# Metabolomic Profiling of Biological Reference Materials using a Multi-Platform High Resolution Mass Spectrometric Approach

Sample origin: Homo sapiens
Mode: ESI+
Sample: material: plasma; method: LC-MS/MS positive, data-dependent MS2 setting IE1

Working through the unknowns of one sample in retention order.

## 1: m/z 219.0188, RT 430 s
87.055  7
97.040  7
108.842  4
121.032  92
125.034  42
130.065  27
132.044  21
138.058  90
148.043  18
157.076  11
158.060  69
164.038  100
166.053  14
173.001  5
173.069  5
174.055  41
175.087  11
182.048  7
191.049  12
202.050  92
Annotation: Low-mass fragments fit 125.034 C5H5N2O2+, 97.040 C4H5N2O+, 87.055 C3H7N2O+. Formula: undetermined. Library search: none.

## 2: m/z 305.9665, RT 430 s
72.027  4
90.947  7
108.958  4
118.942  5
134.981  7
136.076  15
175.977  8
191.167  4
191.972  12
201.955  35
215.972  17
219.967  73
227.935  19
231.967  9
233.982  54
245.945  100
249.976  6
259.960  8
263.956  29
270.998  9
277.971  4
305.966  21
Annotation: Likely inorganic or metal-containing ion. Confidence 0.65.

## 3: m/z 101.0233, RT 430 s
55.055  31
57.034  8 (C3H5O+)
57.070  3
59.049  11
59.931  4
68.997  100 (C3HO2+)
73.065  12
83.085  35
89.002  6
98.007  5
101.023  10 (C4H5O3+ precursor)
Annotation: Likely formula C4H4O3 ([M+H]+, ion C4H5O3+). Confidence 0.75.

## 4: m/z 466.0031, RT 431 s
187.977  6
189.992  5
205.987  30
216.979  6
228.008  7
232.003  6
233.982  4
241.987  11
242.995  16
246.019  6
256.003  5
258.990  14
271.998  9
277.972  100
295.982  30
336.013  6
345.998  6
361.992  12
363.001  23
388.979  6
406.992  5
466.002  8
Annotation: Candidate ion formulas, none certain: C13H12N3O14S+, score 0.34. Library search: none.

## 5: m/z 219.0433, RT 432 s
70.029  4
87.056  5 (C3H7N2O+)
97.026  3
99.985  4 (C3H2NOS+)
102.001  3
121.032  100 (C4H9O2S+)
125.035  31 (C5H5N2O2+)
130.065  9
132.045  6
138.058  81
148.043  21 (C5H10NO2S+)
157.076  5
158.060  19
164.037  100 (C5H10NO3S+)
166.053  8
174.055  18
175.086  8
178.180  3
182.048  7
191.049  12 (C6H11N2O3S+)
202.050  36
219.044  3 (C7H11N2O4S+ precursor)
Annotation: Ion formula probably C7H11N2O4S+. Another ion of the same compound would help confirm this. Confidence 0.59.

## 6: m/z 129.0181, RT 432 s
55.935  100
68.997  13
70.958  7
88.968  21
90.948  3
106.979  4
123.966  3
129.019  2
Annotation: Likely inorganic or metal-containing ion. Confidence 0.80.

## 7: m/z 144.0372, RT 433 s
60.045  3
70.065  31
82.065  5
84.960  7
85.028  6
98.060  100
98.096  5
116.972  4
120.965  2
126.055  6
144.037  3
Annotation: Low-mass fragments fit 82.065 C5H8N+, 70.065 C4H8N+. Formula: undetermined. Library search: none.

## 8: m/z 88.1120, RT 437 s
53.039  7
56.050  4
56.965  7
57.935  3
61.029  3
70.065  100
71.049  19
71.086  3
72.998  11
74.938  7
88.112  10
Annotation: Ion formula C5H14N+; adduct and structure open.

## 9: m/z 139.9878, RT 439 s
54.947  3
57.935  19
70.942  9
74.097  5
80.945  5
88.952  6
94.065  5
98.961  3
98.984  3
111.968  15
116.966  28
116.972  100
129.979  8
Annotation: Likely inorganic or metal-containing ion. Confidence 0.80.

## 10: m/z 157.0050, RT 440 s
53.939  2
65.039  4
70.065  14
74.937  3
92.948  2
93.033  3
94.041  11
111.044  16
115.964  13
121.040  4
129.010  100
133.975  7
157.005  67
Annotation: Neutral losses: CO to 129.010. Formula: undetermined. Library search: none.

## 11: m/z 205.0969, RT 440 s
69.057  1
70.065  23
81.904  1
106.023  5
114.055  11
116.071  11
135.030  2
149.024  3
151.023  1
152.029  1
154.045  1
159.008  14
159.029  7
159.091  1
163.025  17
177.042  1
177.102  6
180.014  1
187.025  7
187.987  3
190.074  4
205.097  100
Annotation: Likely formula C11H12N2O2 ([M+H]+, ion C11H13N2O2+).

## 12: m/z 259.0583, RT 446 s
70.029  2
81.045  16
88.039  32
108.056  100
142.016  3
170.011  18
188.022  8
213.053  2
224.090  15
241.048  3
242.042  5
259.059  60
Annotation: Low-mass fragments fit 108.056 C5H6N3+, 88.039 C3H6NO2+, 81.045 C4H5N2+. Candidate ion formulas, none certain: C9H12ClN4O3+, score 0.09. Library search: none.

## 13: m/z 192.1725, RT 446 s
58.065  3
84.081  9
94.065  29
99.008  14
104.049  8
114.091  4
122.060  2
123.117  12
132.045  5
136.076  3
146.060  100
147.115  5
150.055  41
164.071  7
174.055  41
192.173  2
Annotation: Low-mass fragments fit 84.081 C5H10N+. Formula: undetermined. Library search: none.

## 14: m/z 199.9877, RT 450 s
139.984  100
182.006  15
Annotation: Likely inorganic or metal-containing ion. Confidence 0.80.

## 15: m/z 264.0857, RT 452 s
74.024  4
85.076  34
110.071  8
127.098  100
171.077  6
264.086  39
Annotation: Low-mass fragments fit 171.077 C7H11N2O3+, 127.098 C5H11N4+, 110.071 C5H8N3+, 85.076 C4H9N2+. Formula: undetermined. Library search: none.

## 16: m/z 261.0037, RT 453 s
56.050  8
78.011  14
88.039  4
102.055  29
104.034  15
111.972  47
129.066  17
146.045  3
148.024  22 (C5H5N2NaO2+•)
150.040  11
165.042  5 (C9H6N2Na+)
165.830  3
209.032  44 (C10H6N2NaO2+)
215.059  4
225.026  4 (C10H6N2NaO3+)
226.034  28 (C10H7N2NaO3+•)
261.004  100 (C10H7ClN2NaO3+ precursor)
Annotation: Ion formula probably C10H7ClN2NaO3+. Another ion of the same compound would help confirm this. Confidence 0.84.

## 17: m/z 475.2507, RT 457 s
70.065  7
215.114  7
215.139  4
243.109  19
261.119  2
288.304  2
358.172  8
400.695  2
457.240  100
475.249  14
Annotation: Neutral losses: H2O to 457.240. Low-mass fragments fit 70.065 C4H8N+. Formula: undetermined. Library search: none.

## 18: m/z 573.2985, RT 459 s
86.096  31 (C5H12N+)
130.050  10 (C5H8NO3+)
147.076  100 (C5H11N2O3+)
169.061  12 (C7H9N2O3+)
186.087  53 (C7H12N3O3+)
242.149  23
254.150  17 (C12H20N3O3+)
257.125  13
260.161  30
297.119  15 (C12H17N4O5+)
299.170  10
314.146  16 (C12H20N5O5+)
316.198  12 (C13H26N5O4+)
317.182  19 (C13H25N4O5+)
325.187  17 (C15H25N4O4+)
353.180  10 (C15H29O9+)
382.209  25
388.220  23
399.235  29 (C17H31N6O5+)
410.204  16
427.230  43 (C18H31N6O6+)
573.297  17 (C23H41N8O9+ precursor)
Annotation: Tentatively CCC(C)C(NC(=O)CNC(=O)C(N)CCC(N)=O)C(=O)NC(C)C(=O)NCC(=O)NC(CCC(N)=O)C(=O)O or a related isomer (C23H40N8O9, [M+H]+). Likely class: Polypeptides. Confidence 0.51.

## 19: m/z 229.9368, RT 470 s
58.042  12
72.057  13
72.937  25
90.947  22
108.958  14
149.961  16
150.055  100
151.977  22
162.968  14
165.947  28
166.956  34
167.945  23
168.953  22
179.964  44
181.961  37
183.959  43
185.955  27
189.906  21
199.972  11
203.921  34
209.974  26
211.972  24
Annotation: Likely inorganic or metal-containing ion. Confidence 0.65.

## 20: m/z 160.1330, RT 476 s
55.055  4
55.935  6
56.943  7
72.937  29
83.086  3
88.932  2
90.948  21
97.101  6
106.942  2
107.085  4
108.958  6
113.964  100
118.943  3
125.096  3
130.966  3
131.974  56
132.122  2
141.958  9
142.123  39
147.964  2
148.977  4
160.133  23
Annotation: Ion formula probably C8H18NO2+. Some main peaks are unassigned, so the spectrum may be mixed.

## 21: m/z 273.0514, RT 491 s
123.150  4
143.014  27 (C4H8NaO2S+)
160.040  6 (C4H11NNaO2S+)
184.040  12 (C6H11NNaO2S+)
188.035  25 (C5H11NNaO3S+)
232.025  13 (C6H11NNaO5S+)
273.051  100 (C8H14N2NaO5S+ precursor)
Annotation: Likely formula C8H14N2O5S ([M+Na]+, ion C8H14N2NaO5S+). Likely class: Carboxylic acids and derivatives. Confidence 0.74.

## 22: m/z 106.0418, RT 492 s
53.039  4 (C4H5+)
54.034  5
57.902  3
60.010  4
61.982  4
63.995  4 (CH3ClN+)
64.927  9
65.039  10
68.050  45
69.057  24
70.065  65 (C4H8N+)
71.073  21
89.015  7 (C4H6Cl+)
91.054  5
92.080  6
106.042  100 (C4H9ClN+ precursor)
Annotation: Ion formula probably C4H9ClN+. This spectrum alone may not be enough to confirm it. Confidence 0.84.
Chance of each structure for C4H8ClN [M+H]+: 0.18 1-chlorobutan-2-imine, CCC(=N)CCl | 0.18 3-chlorobut-2-en-2-amine, CC(N)=C(C)Cl | 0.05 3-chloro-2-methylprop-1-en-1-amine, CC(=CN)CCl | 0.04 1-chloro-2-methylprop-1-en-1-amine, CC(C)=C(N)Cl | 0.55 other
